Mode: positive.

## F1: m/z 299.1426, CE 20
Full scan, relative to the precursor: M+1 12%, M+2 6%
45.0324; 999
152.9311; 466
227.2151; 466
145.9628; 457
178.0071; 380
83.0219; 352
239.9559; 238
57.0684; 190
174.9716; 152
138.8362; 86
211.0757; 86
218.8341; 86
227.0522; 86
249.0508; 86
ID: Fragments with one fitting formula: 83.0219 C3H3N2O+, 57.0684 C4H9+, 45.0324 C2H5O+. Retention time: 1472 s.

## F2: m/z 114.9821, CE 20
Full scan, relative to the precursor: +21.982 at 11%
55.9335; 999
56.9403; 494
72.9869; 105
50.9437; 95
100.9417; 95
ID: Likely inorganic or metal-containing ion. Retention time: 1479 s.

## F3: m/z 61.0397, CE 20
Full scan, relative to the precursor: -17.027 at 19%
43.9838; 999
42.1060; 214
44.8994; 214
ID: Ion formula probably CH5N2O+. This scan alone may not settle the call. Retention time: 1483 s.

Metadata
Sample origin: Homo sapiens
Mass spectrometer: Bruker TIMS tof MS
Study design: Evaluates filter aided sample preparation (FASP) as a way to isolate both protein and metabolite fractions from one urine sample. Metabolite profiles of FASP filtrate and FASP residue (concentrate) are compared with untreated raw urine by LC-MS.
Extract: FASP filtrate
Material: urine
Sample: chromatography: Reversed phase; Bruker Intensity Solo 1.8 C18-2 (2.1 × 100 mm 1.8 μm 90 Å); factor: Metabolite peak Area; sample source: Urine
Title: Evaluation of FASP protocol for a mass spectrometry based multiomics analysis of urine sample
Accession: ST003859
